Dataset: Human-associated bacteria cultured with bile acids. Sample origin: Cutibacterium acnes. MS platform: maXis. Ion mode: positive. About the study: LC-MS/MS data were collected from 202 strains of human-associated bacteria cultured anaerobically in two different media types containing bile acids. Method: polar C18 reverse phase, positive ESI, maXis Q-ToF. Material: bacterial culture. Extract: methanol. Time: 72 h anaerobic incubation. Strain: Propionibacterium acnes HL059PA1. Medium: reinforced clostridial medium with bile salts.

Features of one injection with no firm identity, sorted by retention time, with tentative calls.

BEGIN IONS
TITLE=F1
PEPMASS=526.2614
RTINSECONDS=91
86.0952 172
110.0696 999
116.0709 115 C5H10NO2+
181.1010 141 C14H13+
187.1087 123 C8H15N2O3+
209.0975 140
217.1199 122 C10H13N6+
227.1119 713 C8H19O7+
230.1390 145
293.1503 119 C15H21N2O4+
324.1281 112
341.1821 170 C15H25N4O5+ loss of C7H11N3O3
341.2130 112 C11H29N6O6+ loss of C11H7NO2
526.2617 226 C22H36N7O8+ (precursor)
END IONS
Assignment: C22H36N7O8+; most likely C22H35N7O8 as [M+H]+. No structure assigned. Class: Polypeptides. A better scan would help confirm this. Confidence 0.84.
Ranked candidates for C22H35N7O8 [M+H]+: CCC(C)C(NC(=O)CNC(=O)C(N)CCC(=O)O)C(=O)NC(Cc1cnc[nH]1)C(=O)NC(C)C(=O)O (in silico) (0.11) | CC(C)CC(NC(=O)CNC(=O)C(N)CCC(=O)O)C(=O)NC(Cc1cnc[nH]1)C(=O)NC(C)C(=O)O (0.06) | none of these (0.83)

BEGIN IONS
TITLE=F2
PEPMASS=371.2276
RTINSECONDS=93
84.0808 999 C5H10N+
86.0954 578 C5H12N+
110.0729 505
127.0863 413 C6H11N2O+
129.0659 308 C5H9N2O2+
129.1017 753 C6H13N2O+
130.0841 481
147.1093 210
155.0807 242 C7H11N2O2+
173.0955 254 C12H13O+ loss of C5H18N4O4
197.1256 512
260.1923 153
286.1404 161 C12H20N3O5+ loss of C5H11N
371.2250 262 C17H31N4O5+ (precursor)
END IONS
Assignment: Ion formula C17H31N4O5+; adduct and structure open. A better scan would help confirm this. Confidence 0.96.

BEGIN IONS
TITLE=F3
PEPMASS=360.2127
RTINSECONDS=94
86.0956 999 C5H12N+
110.0696 67
127.0856 73 C6H11N2O+
129.1008 79
130.0492 80 C5H8NO3+
147.0768 123 C5H11N2O3+
148.0601 180 C5H10NO4+
171.0799 63 C12H11O+ loss of C4H19N3O5
175.1189 75
183.1451 84
185.1631 438
189.0866 83 C7H13N2O4+ loss of C9H17NO2
247.1290 155 C10H19N2O5+ loss of C6H11NO
261.1424 61
END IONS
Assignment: [M+H]+ of C16H29N3O6; a weak lead is Leu-Val-Glu, CC(C)CC(N)C(=O)NC(C(=O)NC(CCC(=O)O)C(=O)O)C(C)C or something close to it. Confidence 0.52.
Ranked candidates for C16H29N3O6 [M+H]+: Leu-Val-Glu, CC(C)CC(N)C(=O)NC(C(=O)NC(CCC(=O)O)C(=O)O)C(C)C (0.28) | Ile-Val-Glu, CCC(C)C(N)C(=O)NC(C(=O)NC(CCC(=O)O)C(=O)O)C(C)C (0.13) | none of these (0.59)

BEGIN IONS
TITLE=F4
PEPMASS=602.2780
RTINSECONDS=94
110.0681 189
129.1008 324
143.0806 337 C6H11N2O2+
147.0763 462 C5H11N2O3+
171.0736 999
171.1128 187 C8H15N2O2+
188.1061 262 C12H14NO+
189.0897 318 C10H11N3O+•
284.1595 668 C13H22N3O4+
286.1058 213
361.1675 256
430.2302 546
431.2405 266
456.2146 208
END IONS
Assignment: C24H40N7O11+; most likely C24H39N7O11 as [M+H]+. No structure assigned. Class: Carboxylic acids and derivatives. A better scan would help confirm this. Confidence 0.90.

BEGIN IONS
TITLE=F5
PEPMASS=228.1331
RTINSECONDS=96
84.0805 113 C5H10N+ loss of C5H8N2O3
84.9587 120
85.0394 140 C3H5N2O+ loss of C7H13NO2
86.0962 136 C5H12N+ loss of C5H6N2O3
94.0262 87
96.0800 238 C6H10N+ loss of C4H8N2O3
105.0656 68 C3H9N2O2+ loss of C7H9NO
110.0702 450
113.1065 577 C6H13N2+ loss of C4H5NO3
113.9637 96
141.1013 999 C7H13N2O+ loss of C3H5NO2
163.9465 100
169.0958 282
181.0955 95
END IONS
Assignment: C10H18N3O3+; most likely C10H17N3O3 as [M+H]+. No structure assigned. Class: Carboxylic acids and derivatives. A better scan would help confirm this. Confidence 0.87.
Ranked candidates for C10H17N3O3 [M+H]+: CC(C)CC1NC(=O)C(CC(N)=O)NC1=O (0.11) | Cordycedipeptide A, CCC(C)C1NC(=O)C(CC(N)=O)NC1=O (0.11) | none of these (0.78)

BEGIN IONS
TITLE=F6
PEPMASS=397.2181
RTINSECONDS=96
84.0426 145
86.0592 161 C4H8NO+
110.0708 999 C5H8N3+
120.0806 256 C8H10N+
127.0889 205
143.1166 254
153.0681 149
155.0789 220
157.1049 155
164.1068 224 C10H14NO+
198.1172 195
215.0326 203
227.1106 350
268.0864 153
END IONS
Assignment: Tentative composition C17H29N6O5+. A better scan would help confirm this. Confidence 0.73.

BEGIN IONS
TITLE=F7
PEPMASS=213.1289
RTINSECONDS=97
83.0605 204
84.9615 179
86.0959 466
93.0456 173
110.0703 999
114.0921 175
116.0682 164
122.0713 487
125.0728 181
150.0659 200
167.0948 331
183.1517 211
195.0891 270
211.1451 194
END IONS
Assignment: No confident formula. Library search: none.

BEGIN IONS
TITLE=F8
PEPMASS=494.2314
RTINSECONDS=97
136.0755 389 C8H10NO+
164.1073 287 C10H14NO+
196.1325 179 C11H18NO2+
201.0848 228
207.1139 237 C11H15N2O2+
212.1298 172 C14H16N2+•
221.1305 179
230.1389 999 C11H20NO4+
255.1335 307 C12H19N2O4+
260.1246 252 C10H18N3O5+
293.1512 293
410.1937 260 C19H28N3O7+ loss of CH8O4
422.1938 191 C20H28N3O7+ loss of H8O4
440.2062 240
END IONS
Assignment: Tentative composition C20H36N3O11+. A better scan would help confirm this. Confidence 0.61.

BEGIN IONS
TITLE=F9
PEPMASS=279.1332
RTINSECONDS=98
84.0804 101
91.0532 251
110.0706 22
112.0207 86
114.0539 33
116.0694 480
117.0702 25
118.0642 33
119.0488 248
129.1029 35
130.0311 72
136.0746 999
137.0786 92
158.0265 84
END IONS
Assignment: Tentative composition C14H19N2O4+. A better scan would help confirm this.

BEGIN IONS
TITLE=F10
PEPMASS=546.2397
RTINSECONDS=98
84.0801 130 C5H10N+
127.0861 223 C6H11N2O+
129.1001 105
155.0795 171 C5H9N5O+•
157.0971 284 C7H13N2O2+
185.0939 368 C11H11N3+•
186.0950 124
187.1055 490
203.1084 130
235.0884 326
314.1328 117 C13H20N3O6+
332.1444 999 C13H22N3O7+
442.4637 110
459.2020 114
END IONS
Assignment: Tentative composition C22H36N5O11+. A better scan would help confirm this. Confidence 0.75.

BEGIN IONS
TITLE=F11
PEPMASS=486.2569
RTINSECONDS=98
86.0600 161 C4H8NO+
86.0958 966 C5H12N+
101.0725 192
110.0707 244 C5H8N3+
140.0732 201
145.0614 166 C5H9N2O3+
155.0762 177
185.0880 268
187.1053 550
199.1150 154
244.1351 152
245.1133 999 C10H17N2O5+
274.1347 224 C6H20N5O7+
373.1731 246
END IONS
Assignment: Tentative composition C21H36N5O8+. A better scan would help confirm this. Confidence 0.72.

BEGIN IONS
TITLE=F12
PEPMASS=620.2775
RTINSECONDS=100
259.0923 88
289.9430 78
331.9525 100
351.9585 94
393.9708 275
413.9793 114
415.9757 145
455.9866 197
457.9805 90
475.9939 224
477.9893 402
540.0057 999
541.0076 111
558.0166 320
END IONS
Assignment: Ion formula C25H42N5O13+; adduct and structure open. A better scan would help confirm this. Some main peaks are unassigned, so the spectrum may be mixed.

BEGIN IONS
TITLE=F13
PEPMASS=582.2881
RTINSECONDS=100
127.0779 128
129.1001 341
142.0484 111 C4H6N4O2+•
187.1037 313
226.1168 138
227.1023 141 C10H15N2O4+
248.1153 124
251.1348 126 C8H19N4O5+
357.1726 317
392.1822 153 C19H26N3O6+ loss of C6H14N4O3
412.2052 166 C14H30N5O9+ loss of C11H10N2
454.2278 999
455.2304 332
558.4897 113
END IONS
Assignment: Tentative composition C25H40N7O9+. A better scan would help confirm this. Confidence 0.58.

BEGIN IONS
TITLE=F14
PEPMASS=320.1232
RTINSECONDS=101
84.0454 202
84.0807 285 C5H10N+
86.0583 123
86.0951 250
102.0547 107 C4H8NO2+
116.0687 111
130.0663 199
132.0815 534 C9H10N+ loss of C6H8N2O5
142.0659 195 C10H8N+ loss of C5H10N2O5
144.0799 412 C10H10N+ loss of C5H8N2O5
159.0909 999 C10H11N2+ loss of C5H7NO5
170.0592 188 C11H8NO+ loss of C4H10N2O4
175.1202 110
244.1645 143
END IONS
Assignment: Likely Tryptophyl-Aspartate, NC(Cc1c[nH]c2ccccc12)C(=O)NC(CC(=O)O)C(=O)O or a close isomer (C15H17N3O5, [M+H]+). Class: Carboxylic acids and derivatives. Confidence 0.72.
Ranked candidates for C15H17N3O5 [M+H]+: Tryptophyl-Aspartate, NC(Cc1c[nH]c2ccccc12)C(=O)NC(CC(=O)O)C(=O)O (0.72) | none of these (0.28)

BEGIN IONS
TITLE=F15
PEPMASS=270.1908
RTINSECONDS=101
84.0802 594 C5H10N+ loss of C7H14N4O2
98.0608 374 C5H8NO+ loss of C7H16N4O
110.0689 372
112.0852 154
119.0500 136 C8H7O+ loss of C4H17N5O
120.0806 463 C8H10N+ loss of C4H14N4O2
155.0758 142
157.0647 158
157.1071 148
169.1366 156
183.1494 693 C10H19N2O+ loss of C2H5N3O
210.0867 181
211.1421 999 C9H17N5O+•
212.1488 197
END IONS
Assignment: Tentative composition C12H24N5O2+. A better scan would help confirm this. Confidence 0.70.
Ranked candidates for C12H23N5O2 [M+H]+: cyclo(L-Leu-Arg), CC(C)CC1NC(=O)C(CCCNC(=N)N)NC1=O (0.25) | CCC(C)C1NC(=O)C(CCCNC(=N)N)NC1=O (in silico) (0.04) | none of these (0.71)

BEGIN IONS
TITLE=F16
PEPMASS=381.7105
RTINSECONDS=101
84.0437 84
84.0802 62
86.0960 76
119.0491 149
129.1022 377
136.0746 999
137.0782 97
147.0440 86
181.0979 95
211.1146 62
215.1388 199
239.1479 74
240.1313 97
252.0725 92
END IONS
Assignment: Small ions: 86.0960 C5H12N+, 84.0802 C5H10N+, 84.0437 C4H6NO+. No confident formula. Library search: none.

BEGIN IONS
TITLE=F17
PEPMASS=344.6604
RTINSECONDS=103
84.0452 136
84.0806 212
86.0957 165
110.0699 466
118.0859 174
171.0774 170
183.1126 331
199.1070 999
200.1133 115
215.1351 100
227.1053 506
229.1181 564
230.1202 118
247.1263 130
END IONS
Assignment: Small ions: 118.0859 C5H12NO2+, 86.0957 C5H12N+, 84.0806 C5H10N+, 84.0452 C4H6NO+. Often a marker: 86.0957 (leucine or isoleucine immonium), 84.0806 (lysine or pipecolate immonium); isomers are possible. No confident formula. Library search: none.

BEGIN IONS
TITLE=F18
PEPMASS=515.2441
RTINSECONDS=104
86.0943 148
110.0704 301 C5H8N3+
127.0839 263
129.1015 200 C6H13N2O+
141.1017 277 C7H13N2O+
148.0630 180 C8H8N2O+•
155.0844 180
167.0688 214 C7H9N3O2+•
186.1223 590
244.1308 231
268.1318 140
302.1326 999
367.1411 150 C19H19N4O4+ loss of C2H16N2O5
513.2473 160
END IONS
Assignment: Tentative composition C21H35N6O9+. A better scan would help confirm this. Confidence 0.58.
Ranked candidates for C21H34N6O9 [M+H]+: CC(C)C(NC(=O)C(N)CC(N)=O)C(=O)N1CCCC1C(=O)NCC(=O)NC(CCC(=O)O)C(=O)O (in silico) (0.11) | none of these (0.89)

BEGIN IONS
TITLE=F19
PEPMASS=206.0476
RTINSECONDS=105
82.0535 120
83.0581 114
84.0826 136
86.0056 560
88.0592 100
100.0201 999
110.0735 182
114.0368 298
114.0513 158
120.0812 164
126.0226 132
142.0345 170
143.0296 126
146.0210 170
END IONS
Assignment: Tentative composition C7H12NO4S+.

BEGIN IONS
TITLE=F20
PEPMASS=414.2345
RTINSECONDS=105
86.0584 188
86.0957 366 C5H12N+
110.0687 188
112.0859 238 C5H10N3+
127.0852 579
143.1178 311 C7H15N2O+
147.0756 297 C5H11N2O3+
155.0795 999 C5H9N5O+•
166.0895 205
187.1093 560 C11H13N3+•
219.1353 190 C12H17N3O+•
244.1284 531 C10H18N3O4+ loss of C8H14N2O2
244.1595 278
286.1506 270 C11H20N5O4+ loss of C7H12O2
END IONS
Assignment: Tentative composition C18H32N5O6+. Confidence 0.69.
Ranked candidates for C18H31N5O6 [M+H]+: CC(C)CC(NC(=O)CNC(=O)C1CCCN1)C(=O)NC(CCC(N)=O)C(=O)O (0.14) | CCC(C)C(N)C(=O)NCC(=O)N1CCCC1C(=O)NC(CCC(N)=O)C(=O)O (in silico) (0.04) | none of these (0.82)

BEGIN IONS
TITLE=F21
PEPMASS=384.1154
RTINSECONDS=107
91.0542 105 C7H7+
129.0998 327
136.0738 623
137.0780 135
143.0832 90
162.0760 221 C6H12NO4+
188.0558 135
192.0497 121 C6H10NO6+ loss of C8H8N4O2
206.0662 181
215.1360 210
234.0615 188
252.0733 999 C9H10N5O4+ from *n1cnc2c(NC(CC(=O)O)C(=O)O)ncnc21
253.0764 145
301.1146 95 C11H17N4O6+ loss of C3HNO2
END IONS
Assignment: Likely S-N6-succinyladenosine, O=C(O)CC(Nc1ncnc2c1ncn2C1OC(CO)C(O)C1O)C(=O)O (C14H17N5O8, [M+H]+). Class: Purine nucleosides. Confidence 0.78.
Ranked candidates for C14H17N5O8 [M+H]+: S-N6-succinyladenosine, O=C(O)CC(Nc1ncnc2c1ncn2C1OC(CO)C(O)C1O)C(=O)O (0.78) | none of these (0.22)

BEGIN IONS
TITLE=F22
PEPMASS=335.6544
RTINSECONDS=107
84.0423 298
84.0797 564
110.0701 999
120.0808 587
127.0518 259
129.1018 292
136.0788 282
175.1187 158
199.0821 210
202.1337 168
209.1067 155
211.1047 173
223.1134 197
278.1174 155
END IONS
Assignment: Small ions: 120.0808 C8H10N+. Often a marker: 120.0808 (phenylalanine immonium); isomers are possible. No confident formula. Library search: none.

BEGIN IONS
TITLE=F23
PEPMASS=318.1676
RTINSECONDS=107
84.0444 329 C4H6NO+
84.0793 241
86.0956 999 C5H12N+
102.0549 258 C4H8NO2+
110.0677 228
124.0357 226
129.1007 350
132.0775 230 C4H10N3O2+ loss of C9H14O4
132.1000 526
141.0645 660
143.1166 291
144.0789 562
159.0770 465 C6H11N2O3+ loss of C7H13NO3
159.0891 448
END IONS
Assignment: C13H24N3O6+; most likely C13H23N3O6 as [M+H]+. No structure assigned. A better scan would help confirm this. Confidence 0.75.
Ranked candidates for C13H23N3O6 [M+H]+: Gly-Glu-Leu, CC(C)CC(NC(=O)C(CCC(=O)O)NC(=O)CN)C(=O)O (0.09) | Gly-Glu-Ile, CCC(C)C(NC(=O)C(CCC(=O)O)NC(=O)CN)C(=O)O (0.06) | none of these (0.85)

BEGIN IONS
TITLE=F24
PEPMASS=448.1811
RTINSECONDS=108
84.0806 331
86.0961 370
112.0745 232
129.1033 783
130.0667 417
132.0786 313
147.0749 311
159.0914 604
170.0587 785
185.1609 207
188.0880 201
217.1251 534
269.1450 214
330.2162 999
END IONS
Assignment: Tentative composition C20H26N5O7+. A better scan would help confirm this.

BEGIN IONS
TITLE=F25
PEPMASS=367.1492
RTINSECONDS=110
84.0434 218
86.0958 266 C5H12N+
110.0690 195
120.0807 200 C8H10N+
129.0686 175
130.0661 264 C9H8N+
136.0740 330
144.0778 193
146.0588 999
168.0788 198 C9H12O3+•
188.0700 480 C11H10NO2+ loss of C6H13NO5
197.1330 216 C15H17+ loss of C2H6N2O7
229.0947 444 C10H15NO5+•
258.1137 223 C15H16NO3+ loss of C2H7NO4
END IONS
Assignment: C17H23N2O7+; most likely C17H22N2O7 as [M+H]+. No structure assigned. Confidence 0.79.
Ranked candidates for C17H22N2O7 [M+H]+: 1-beta-D-Glucopyranosyl-L-tryptophan, NC(Cc1cn(C2OC(CO)C(O)C(O)C2O)c2ccccc12)C(=O)O (0.47) | none of these (0.53)

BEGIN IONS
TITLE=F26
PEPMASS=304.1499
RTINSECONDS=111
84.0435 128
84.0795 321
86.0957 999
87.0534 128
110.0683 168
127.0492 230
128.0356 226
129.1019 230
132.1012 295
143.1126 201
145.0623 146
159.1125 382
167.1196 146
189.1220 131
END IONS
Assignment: Tentative composition C12H22N3O6+.

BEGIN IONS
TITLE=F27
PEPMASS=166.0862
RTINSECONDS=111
77.0352 76
79.0522 83
84.9598 361
93.0700 61 C7H9+ from *Cc1ccccc1
95.0740 48
102.9677 43
103.0522 457
111.9443 47
120.0798 999 C8H10N+ phenylalanine immonium
121.0813 134
125.0851 50
133.9468 46
150.0874 49
162.0636 53
END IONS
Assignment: Likely Phenylalanine, NC(Cc1ccccc1)C(=O)O (C9H11NO2, [M+H]+). A better scan would help confirm this. Confidence 0.81.
Ranked candidates for C9H11NO2 [M+H]+: Phenylalanine, NC(Cc1ccccc1)C(=O)O (0.81) | none of these (0.19)

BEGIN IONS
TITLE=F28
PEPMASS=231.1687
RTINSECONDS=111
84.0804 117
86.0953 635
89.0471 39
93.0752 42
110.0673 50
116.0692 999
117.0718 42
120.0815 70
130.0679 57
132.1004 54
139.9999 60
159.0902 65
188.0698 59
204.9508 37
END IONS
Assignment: Small ions: 84.0804 C5H10N+. No confident formula. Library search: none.

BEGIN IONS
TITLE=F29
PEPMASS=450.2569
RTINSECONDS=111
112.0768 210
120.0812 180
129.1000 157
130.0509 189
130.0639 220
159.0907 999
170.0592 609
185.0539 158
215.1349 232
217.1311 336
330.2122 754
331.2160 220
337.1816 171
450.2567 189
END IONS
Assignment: Small ions: 120.0812 C8H10N+. Often a marker: 120.0812 (phenylalanine immonium); isomers are possible. No confident formula. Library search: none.
